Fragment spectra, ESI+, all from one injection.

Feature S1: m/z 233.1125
43.021, 73 / 46.029, 48 [CH4NO+ (loss of C8H13NO4)] / 55.056, 48 / 70.031, 140 / 72.044, 417 [C3H6NO+ (loss of C6H11NO4)] / 72.079, 256 [C4H10N+ (loss of C5H7NO5)] / 74.025, 593 / 88.039, 999 [C3H6NO2+ (loss of C6H11NO3)] /
100.040, 151 [C4H6NO2+ (loss of C5H11NO3)] / 100.049, 48 / 116.032, 144 / 127.058, 48 / 134.047, 477 / 161.081, 48 [C7H13O4+ (loss of C2H4N2O)] / 162.100, 48
Annotation: Ion C9H17N2O5+, likely [M+H]+ of C9H16N2O5; structure open. Likely class: Carboxylic acids and derivatives. The spectrum may be mixed. Retention time: 402 s.

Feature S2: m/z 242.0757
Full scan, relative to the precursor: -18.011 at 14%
82.043, 173 / 88.038, 173 [C3H6NO2+ (loss of C6H6N2O3)] / 110.071, 999 [C5H8N3+ (loss of C4H4O5)] / 111.044, 173 [C6H7O2+ (loss of C3H5N3O3)] / 136.046, 173 / 156.068, 173
Annotation: Ion C9H12N3O5+, likely [M+H]+ of C9H11N3O5; structure open. This scan alone may not settle the call. Retention time: 402 s.
Ranked candidates for C9H11N3O5 [M+H]+: O=C(O)CC(=O)NC(Cc1cnc[nH]1)C(=O)O (in silico): 0.20; not listed: 0.80

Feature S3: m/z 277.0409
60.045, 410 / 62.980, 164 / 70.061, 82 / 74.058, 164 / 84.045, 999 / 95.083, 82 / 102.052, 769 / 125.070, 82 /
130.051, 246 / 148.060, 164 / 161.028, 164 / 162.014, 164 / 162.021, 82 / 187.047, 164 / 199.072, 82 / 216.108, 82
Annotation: By mass alone: 84.045 C4H6NO+, 60.045 C2H6NO+. Possible markers: 84.045 (glutamate or glutamine fragment). No formula scored well. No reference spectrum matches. The spectrum may be mixed. Retention time: 403 s.

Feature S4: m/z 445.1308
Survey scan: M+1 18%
129.100, 83 / 184.062, 42 / 185.080, 42 / 259.075, 83 / 309.111, 42 / 325.099, 83 / 325.112, 42 / 341.021, 42 /
374.072, 42 [C15H17KN3O6+ (loss of H9NO3)] / 374.099, 42 / 401.190, 42 / 429.142, 42 / 429.157, 42 / 445.136, 999 [precursor]
Annotation: Tentative composition C15H26KN4O9+. Another ion of the same compound would help confirm this. Retention time: 403 s.

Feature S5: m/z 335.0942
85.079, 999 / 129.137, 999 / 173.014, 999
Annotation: Tentative composition C17H17ClFN2O2+. Retention time: 405 s.

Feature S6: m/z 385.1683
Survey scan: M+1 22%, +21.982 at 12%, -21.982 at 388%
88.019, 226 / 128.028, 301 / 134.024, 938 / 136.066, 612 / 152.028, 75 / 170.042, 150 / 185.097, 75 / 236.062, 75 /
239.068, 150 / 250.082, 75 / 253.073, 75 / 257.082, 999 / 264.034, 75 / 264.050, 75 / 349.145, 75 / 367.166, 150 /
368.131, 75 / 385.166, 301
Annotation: The ion is C14H26N4NaO7+. Another ion of the same compound would help confirm this. Retention time: 414 s.

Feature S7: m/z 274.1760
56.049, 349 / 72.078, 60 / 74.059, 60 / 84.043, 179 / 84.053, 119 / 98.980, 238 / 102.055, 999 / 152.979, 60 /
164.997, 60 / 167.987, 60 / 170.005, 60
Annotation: By mass alone: 102.055 C4H8NO2+, 74.059 C3H8NO+, 56.049 C3H6N+. Tentative formulas, best first: C12H24N3O4+ (52% of fragment height). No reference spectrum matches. The spectrum may be mixed. Retention time: 415 s.

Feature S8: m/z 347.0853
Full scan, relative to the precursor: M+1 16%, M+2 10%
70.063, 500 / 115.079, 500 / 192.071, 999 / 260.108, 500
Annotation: Tentative composition C11H20KN2O8+. Another ion of the same compound would help confirm this. Retention time: 417 s.

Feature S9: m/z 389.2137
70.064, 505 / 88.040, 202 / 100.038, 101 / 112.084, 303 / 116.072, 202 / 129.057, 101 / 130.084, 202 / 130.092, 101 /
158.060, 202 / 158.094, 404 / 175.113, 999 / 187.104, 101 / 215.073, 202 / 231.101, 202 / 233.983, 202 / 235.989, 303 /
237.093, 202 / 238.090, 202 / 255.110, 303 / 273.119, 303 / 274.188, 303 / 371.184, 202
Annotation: By mass alone: 116.072 C5H10NO2+, 88.040 C3H6NO2+, 70.064 C4H8N+. Possible markers: 70.064 (proline immonium). No formula scored well. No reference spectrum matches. Retention time: 417 s.

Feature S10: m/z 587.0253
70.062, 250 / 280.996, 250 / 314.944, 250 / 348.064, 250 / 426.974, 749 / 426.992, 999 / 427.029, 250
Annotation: No formula scored well. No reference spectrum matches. The spectrum may be mixed. Retention time: 419 s.

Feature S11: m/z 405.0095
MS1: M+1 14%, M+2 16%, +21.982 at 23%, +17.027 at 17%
97.030, 999 [C5H5O2+] / 209.061, 150 / 233.052, 150 / 251.955, 150 [C5H3NO9P+ (loss of C4H12NO3P)] / 327.166, 150
Annotation: Tentatively Uridine 5'-diphosphate, O=c1ccn(C2OC(COP(=O)(O)OP(=O)(O)O)C(O)C2O)c(=O)[nH]1 (C9H14N2O12P2, [M+H]+). Retention time: 420 s.
Ranked candidates for C9H14N2O12P2 [M+H]+: Uridine 5'-diphosphate, O=c1ccn(C2OC(COP(=O)(O)OP(=O)(O)O)C(O)C2O)c(=O)[nH]1: 0.63; O=c1ccn(C2OC(COP(=O)(O)O)C(OP(=O)(O)O)C2O)c(=O)[nH]1: 0.04; O=c1ccn(C2OC(CO)C(OP(=O)(O)OP(=O)(O)O)C2O)c(=O)[nH]1: 0.03; not listed: 0.30

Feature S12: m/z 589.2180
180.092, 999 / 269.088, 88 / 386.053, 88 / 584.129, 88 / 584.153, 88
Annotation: Tentative formulas, best first: C19H41O20+ (73% of fragment height). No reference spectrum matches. The spectrum may be mixed. Retention time: 420 s.

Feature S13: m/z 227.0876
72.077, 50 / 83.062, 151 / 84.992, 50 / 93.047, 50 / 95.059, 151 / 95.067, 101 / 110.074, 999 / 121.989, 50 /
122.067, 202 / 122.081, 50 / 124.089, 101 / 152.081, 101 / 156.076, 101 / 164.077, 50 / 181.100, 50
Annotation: By mass alone: 122.081 C4H12NO3+, 83.062 C4H7N2+. No formula scored well. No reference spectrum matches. Retention time: 424 s.

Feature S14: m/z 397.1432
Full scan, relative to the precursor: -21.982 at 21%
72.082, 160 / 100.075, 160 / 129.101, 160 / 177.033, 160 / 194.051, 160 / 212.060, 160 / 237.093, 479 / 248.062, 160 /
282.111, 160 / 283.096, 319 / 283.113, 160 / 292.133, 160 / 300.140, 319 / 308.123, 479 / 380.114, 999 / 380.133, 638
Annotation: Mass differences fit NH3 to 380.114. By mass alone: 72.082 C4H10N+. No formula scored well. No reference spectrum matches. Retention time: 426 s.

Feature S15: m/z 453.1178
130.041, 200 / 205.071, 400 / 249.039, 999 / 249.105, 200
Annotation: Tentative composition C20H17N6O7+. Another ion of the same compound would help confirm this. The spectrum may be mixed. Retention time: 426 s.

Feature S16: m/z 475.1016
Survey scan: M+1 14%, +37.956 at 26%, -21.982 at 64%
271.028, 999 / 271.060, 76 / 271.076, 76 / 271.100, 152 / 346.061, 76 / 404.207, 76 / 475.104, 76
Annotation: No formula scored well. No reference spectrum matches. Retention time: 426 s.

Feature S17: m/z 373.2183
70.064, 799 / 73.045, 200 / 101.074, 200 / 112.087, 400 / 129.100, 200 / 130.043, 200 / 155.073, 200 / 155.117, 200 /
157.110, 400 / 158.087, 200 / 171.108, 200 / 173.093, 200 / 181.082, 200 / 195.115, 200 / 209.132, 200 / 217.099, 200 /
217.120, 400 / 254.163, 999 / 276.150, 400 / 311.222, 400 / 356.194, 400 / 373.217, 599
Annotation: Mass differences fit NH3 to 356.194. By mass alone: 70.064 C4H8N+. Possible markers: 70.064 (proline immonium). No formula scored well. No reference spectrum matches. Retention time: 427 s.

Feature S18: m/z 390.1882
70.064, 200 [C4H8N+] / 84.043, 400 [C4H6NO+] / 86.093, 400 / 129.102, 599 [C6H13N2O+] / 130.049, 400 [C5H8NO3+] / 132.099, 999 / 178.063, 200 [C13H8N+] / 198.108, 400 [C5H16N3O5+ (loss of C11H12O3)] /
236.996, 200 / 241.072, 200 [C11H13O6+ (loss of C5H15N3O2)] / 244.118, 599 [C11H18NO5+ (loss of C5H10N2O3)] / 259.102, 200 / 261.149, 400 / 275.098, 400 / 275.129, 200
Annotation: Ion C16H28N3O8+, likely [M+H]+ of C16H27N3O8; structure open. Retention time: 427 s.
Ranked candidates for C16H27N3O8 [M+H]+: CC(C)CC(NC(=O)CCC(NC(=O)CCC(N)C(=O)O)C(=O)O)C(=O)O (in silico): 0.11; Glu-Glu-Leu, CC(C)CC(NC(=O)C(CCC(=O)O)NC(=O)C(N)CCC(=O)O)C(=O)O: 0.05; Glu-Glu-Ile, CCC(C)C(NC(=O)C(CCC(=O)O)NC(=O)C(N)CCC(=O)O)C(=O)O: 0.04; CC(C)CC(NC(=O)CCC(N)C(=O)O)C(=O)NC(CCC(=O)O)C(=O)O: 0.04; not listed: 0.76

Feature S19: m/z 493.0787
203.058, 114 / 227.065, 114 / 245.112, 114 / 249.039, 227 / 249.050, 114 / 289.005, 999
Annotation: Tentative formulas, best first: C13H21N2O18+ (100% of fragment height). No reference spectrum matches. The spectrum may be mixed. Retention time: 428 s.

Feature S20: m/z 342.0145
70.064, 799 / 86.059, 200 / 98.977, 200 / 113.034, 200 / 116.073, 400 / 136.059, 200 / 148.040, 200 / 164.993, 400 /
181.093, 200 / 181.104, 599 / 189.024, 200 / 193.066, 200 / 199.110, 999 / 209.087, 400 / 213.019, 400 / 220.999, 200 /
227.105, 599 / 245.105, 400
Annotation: By mass alone: 86.059 C4H8NO+, 70.064 C4H8N+. Possible markers: 70.064 (proline immonium). No formula scored well. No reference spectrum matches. Retention time: 431 s.

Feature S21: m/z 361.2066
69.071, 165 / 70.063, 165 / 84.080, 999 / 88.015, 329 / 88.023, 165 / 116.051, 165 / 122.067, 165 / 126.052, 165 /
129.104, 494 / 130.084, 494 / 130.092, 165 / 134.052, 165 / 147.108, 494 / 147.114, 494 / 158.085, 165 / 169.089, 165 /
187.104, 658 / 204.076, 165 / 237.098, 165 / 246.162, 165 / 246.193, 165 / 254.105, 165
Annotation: Tentative composition C15H29N4O6+. This spectrum alone may not be enough to confirm it. The spectrum may be mixed. Retention time: 431 s.

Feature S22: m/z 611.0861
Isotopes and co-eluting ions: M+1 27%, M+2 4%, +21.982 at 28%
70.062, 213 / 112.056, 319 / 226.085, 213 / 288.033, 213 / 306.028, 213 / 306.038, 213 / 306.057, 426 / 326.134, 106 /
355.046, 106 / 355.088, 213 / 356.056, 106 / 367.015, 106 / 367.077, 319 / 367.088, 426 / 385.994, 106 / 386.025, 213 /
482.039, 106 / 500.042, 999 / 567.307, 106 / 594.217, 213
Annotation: Tentative formulas, best first: C17H29N2O18P2+ (87% of fragment height). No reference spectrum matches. Retention time: 433 s.

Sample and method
Organism: Homo sapiens
MS platform: ABI Sciex 6600 TripleTOF
Strain: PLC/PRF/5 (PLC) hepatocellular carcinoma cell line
Material: Cultured cells
Genotype: wild type
Sample: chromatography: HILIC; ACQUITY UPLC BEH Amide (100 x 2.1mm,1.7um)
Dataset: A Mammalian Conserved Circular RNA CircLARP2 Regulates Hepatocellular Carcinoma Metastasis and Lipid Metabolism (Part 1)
